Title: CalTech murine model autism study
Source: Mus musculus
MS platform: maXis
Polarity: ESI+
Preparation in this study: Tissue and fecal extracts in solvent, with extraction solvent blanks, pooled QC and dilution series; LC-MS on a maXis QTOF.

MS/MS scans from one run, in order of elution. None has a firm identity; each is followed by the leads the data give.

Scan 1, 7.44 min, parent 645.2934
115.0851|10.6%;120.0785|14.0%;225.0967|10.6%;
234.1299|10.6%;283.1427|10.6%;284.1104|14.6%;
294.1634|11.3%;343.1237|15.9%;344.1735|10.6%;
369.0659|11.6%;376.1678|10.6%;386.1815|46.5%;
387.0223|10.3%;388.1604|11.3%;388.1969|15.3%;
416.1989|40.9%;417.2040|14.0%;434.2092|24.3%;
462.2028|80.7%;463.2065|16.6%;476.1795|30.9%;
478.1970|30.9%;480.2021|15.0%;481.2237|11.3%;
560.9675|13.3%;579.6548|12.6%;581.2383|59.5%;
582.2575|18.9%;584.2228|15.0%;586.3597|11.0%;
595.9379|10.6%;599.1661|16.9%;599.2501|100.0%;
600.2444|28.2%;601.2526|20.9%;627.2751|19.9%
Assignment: Neutral losses: C2H6O to 599.2501. Fragments with one fitting formula: 115.0851 C5H11N2O+.

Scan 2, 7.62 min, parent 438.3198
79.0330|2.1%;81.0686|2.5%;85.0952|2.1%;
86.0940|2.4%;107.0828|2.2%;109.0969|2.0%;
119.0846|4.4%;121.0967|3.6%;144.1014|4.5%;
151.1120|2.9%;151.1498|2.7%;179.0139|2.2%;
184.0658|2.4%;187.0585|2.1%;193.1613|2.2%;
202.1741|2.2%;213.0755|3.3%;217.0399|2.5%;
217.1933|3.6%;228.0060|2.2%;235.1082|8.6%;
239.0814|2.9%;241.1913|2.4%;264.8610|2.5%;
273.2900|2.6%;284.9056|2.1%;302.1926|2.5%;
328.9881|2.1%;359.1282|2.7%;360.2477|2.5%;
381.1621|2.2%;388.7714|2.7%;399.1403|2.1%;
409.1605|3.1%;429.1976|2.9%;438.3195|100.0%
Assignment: Ion formula probably C25H44NO5+. A better scan would help confirm this.

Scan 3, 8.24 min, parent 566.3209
86.0955|4.5% C5H12N+;88.0384|15.7% C3H6NO2+;95.0826|3.6%;
98.9833|3.6%;104.1054|38.6% C5H14NO+;105.0681|2.8%;
106.0480|17.7% C3H8NO3+;117.0703|2.8%;119.0853|4.6% C9H11+;
121.1016|5.3%;124.9979|9.0%;131.0855|9.0% C10H11+;
133.0994|3.0%;145.0992|5.5% C11H13+;146.9795|2.9%;
147.1160|2.9%;155.0107|3.5%;166.0590|3.9%;
173.0199|11.7%;173.1315|3.1%;184.0725|100.0%;
185.0765|5.1%;260.0488|6.2%;311.2365|8.4%;
385.2739|44.2%;386.2724|5.2%;398.2697|7.5%;
465.2380|2.9%;503.1888|5.0%;507.2483|16.7%;
508.2512|5.0%;550.3292|4.7%;552.2737|14.5%;
563.3138|4.3%;563.8159|4.1%;566.3222|27.7% C28H50NNaO7P+ (precursor)
Assignment: Ion formula probably C28H50NNaO7P+. Another ion of the same compound would help confirm this. Estimated probability 0.88.

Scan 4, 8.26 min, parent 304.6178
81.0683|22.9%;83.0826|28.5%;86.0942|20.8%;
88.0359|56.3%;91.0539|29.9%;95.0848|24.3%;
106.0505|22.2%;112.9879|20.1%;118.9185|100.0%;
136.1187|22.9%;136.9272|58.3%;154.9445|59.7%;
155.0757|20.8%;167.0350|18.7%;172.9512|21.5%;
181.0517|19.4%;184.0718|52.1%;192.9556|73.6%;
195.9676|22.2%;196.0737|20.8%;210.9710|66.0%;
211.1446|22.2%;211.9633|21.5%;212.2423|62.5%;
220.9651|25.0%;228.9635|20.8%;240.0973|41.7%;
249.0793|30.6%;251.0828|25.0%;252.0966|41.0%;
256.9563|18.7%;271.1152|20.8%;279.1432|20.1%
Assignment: Fragments with one fitting formula: 95.0848 C7H11+, 91.0539 C7H7+.

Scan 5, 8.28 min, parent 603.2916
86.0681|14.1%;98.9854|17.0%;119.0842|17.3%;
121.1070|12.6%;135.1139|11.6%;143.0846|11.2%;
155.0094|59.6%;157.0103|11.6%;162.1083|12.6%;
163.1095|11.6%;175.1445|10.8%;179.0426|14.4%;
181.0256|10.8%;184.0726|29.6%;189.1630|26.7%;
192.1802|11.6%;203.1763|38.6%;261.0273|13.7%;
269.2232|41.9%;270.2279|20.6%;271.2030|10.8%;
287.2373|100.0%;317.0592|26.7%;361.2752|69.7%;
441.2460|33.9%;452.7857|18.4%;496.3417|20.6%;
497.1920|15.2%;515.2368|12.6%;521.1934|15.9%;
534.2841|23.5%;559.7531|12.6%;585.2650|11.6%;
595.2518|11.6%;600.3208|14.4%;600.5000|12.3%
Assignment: Ion formula C29H48O11P+; adduct and structure open. Another ion of the same compound would help confirm this.

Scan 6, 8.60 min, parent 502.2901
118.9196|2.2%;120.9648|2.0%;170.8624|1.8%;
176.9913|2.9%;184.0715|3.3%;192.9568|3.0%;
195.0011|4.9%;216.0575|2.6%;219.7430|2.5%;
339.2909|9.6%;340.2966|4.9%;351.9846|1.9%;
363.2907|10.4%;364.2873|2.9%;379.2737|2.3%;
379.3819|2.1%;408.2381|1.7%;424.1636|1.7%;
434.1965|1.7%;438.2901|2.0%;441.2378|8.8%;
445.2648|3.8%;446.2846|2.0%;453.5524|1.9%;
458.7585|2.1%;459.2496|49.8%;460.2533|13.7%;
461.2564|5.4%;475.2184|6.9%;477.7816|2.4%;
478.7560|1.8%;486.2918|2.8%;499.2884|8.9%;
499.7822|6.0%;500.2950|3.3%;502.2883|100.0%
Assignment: Ion formula C23H46NNaO7P+; adduct and structure open. A better scan would help confirm this.

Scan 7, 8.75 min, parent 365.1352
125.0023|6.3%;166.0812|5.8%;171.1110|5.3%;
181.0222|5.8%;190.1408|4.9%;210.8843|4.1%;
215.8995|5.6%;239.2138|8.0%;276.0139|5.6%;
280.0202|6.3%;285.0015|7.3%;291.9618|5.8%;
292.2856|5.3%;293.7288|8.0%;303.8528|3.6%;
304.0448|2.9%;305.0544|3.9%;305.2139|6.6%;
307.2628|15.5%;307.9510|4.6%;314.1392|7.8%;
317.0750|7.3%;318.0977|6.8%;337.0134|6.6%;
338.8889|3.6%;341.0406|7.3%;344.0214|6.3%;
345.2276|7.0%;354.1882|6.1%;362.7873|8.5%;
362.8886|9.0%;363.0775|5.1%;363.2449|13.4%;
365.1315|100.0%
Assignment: Ion formula C20H22NaO5+; adduct and structure open. Another ion of the same compound would help confirm this.

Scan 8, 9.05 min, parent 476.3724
79.0527|0.8% C6H7+;81.0667|1.4%;83.0844|0.7% C6H11+;
85.0274|11.6% C4H5O2+;93.0668|2.0%;95.0837|3.1% C7H11+;
107.0835|2.4%;119.0851|0.7% C9H11+;121.0975|3.1%;
123.1131|0.9%;125.0502|0.5%;125.9386|0.6%;
135.1134|3.0%;143.8624|0.6%;144.0984|1.6%;
149.1324|0.8%;162.0985|0.5%;162.9449|0.6%;
164.1460|0.5%;171.1168|0.6%;184.0721|1.0%;
195.1338|0.6%;203.1779|0.6% C15H23+;211.1094|0.5% C15H15O+;
243.9107|0.6%;288.9357|0.6%;293.9641|0.7%;
321.2032|0.5% C19H29O4+;333.2048|0.6% C20H29O4+;335.2308|0.6%;
400.2130|0.6%;412.9816|0.6%;473.3231|0.6%;
473.3481|0.6%;474.4037|0.6%;476.3725|100.0% C29H50NO4+ (precursor)
Assignment: Ion formula probably C29H50NO4+. Estimated probability 0.83.

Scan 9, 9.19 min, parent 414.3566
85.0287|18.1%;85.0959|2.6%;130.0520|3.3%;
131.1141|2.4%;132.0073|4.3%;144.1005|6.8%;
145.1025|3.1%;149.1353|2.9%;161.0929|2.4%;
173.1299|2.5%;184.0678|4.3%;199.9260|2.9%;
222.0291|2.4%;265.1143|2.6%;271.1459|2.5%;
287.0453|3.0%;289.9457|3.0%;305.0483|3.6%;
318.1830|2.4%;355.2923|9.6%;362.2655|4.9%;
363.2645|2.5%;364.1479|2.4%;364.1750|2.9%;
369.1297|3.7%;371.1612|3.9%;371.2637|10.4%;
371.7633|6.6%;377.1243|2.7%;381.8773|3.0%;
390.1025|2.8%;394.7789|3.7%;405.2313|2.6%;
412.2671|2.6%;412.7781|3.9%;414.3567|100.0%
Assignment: Ion formula probably C24H48NO4+.

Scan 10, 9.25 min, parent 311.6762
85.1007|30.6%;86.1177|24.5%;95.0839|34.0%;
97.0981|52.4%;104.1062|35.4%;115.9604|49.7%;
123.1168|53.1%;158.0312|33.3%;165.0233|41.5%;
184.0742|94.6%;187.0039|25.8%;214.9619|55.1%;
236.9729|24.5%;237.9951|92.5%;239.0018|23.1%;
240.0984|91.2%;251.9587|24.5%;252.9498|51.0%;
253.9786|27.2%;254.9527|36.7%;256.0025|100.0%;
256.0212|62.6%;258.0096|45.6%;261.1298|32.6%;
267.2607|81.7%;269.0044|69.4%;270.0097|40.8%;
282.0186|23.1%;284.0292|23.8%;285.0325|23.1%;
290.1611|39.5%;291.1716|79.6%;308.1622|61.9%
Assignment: Fragments with one fitting formula: 104.1062 C5H14NO+, 85.1007 C6H13+.

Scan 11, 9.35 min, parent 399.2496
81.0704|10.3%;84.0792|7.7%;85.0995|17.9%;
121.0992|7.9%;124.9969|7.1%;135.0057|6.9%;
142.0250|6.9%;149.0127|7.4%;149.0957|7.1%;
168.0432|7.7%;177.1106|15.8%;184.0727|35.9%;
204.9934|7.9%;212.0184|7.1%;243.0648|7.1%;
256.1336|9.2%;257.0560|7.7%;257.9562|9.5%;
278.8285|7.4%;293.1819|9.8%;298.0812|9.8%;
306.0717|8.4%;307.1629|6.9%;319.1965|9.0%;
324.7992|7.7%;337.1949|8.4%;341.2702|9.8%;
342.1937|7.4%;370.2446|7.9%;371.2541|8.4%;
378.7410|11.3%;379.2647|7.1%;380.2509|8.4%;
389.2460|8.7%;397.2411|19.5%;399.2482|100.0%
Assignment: Neutral losses: CO to 371.2541. Fragments with one fitting formula: 149.0957 C10H13O+, 85.0995 C6H13+, 84.0792 C5H10N+.

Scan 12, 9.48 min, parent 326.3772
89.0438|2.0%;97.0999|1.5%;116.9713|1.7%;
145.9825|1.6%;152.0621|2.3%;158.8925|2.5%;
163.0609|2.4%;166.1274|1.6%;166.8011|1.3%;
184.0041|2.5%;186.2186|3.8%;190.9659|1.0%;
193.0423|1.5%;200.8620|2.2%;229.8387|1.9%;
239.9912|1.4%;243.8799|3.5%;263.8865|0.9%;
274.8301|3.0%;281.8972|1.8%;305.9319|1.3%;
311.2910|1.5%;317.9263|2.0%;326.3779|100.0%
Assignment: Ion formula C22H48N+; adduct and structure open.

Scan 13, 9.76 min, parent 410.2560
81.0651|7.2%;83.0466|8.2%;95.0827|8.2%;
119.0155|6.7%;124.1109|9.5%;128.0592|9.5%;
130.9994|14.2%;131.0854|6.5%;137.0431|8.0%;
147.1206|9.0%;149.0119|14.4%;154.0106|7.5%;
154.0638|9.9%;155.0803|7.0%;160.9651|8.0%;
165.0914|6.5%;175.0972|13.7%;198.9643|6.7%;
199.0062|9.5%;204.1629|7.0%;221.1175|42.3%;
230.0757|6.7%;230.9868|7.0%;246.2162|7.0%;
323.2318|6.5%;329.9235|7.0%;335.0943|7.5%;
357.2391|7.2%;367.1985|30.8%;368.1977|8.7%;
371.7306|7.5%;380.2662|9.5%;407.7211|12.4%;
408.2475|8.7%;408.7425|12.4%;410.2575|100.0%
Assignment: Fragments with one fitting formula: 131.0854 C10H11+, 124.1109 C8H14N+.

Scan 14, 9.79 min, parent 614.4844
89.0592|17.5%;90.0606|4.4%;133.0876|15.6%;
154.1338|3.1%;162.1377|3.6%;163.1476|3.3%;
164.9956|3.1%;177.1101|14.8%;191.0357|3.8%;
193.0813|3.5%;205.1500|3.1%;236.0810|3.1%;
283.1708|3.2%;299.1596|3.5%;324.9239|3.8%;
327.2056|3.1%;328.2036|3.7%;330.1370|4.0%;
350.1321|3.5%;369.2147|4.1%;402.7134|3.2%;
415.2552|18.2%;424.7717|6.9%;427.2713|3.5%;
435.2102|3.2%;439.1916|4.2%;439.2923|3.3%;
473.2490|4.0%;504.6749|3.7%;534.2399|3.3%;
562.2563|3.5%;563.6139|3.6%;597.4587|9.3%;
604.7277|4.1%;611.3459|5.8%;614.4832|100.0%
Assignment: Ion formula probably C31H68NO10+.

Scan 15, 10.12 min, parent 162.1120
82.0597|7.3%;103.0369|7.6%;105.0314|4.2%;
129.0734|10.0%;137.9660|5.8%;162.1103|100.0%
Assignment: Ion formula C7H16NO3+; adduct and structure open.

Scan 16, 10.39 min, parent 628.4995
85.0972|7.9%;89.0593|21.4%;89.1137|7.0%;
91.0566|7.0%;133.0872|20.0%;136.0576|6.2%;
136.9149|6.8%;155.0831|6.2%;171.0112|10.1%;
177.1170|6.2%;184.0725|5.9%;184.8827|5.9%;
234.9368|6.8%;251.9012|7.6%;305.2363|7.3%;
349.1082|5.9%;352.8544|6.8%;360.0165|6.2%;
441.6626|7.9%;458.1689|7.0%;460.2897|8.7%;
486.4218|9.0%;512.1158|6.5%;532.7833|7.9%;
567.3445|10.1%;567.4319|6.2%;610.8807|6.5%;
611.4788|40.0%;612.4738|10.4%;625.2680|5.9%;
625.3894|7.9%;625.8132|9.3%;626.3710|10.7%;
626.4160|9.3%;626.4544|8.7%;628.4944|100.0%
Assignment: Ion formula probably C32H70NO10+. A better scan would help confirm this.
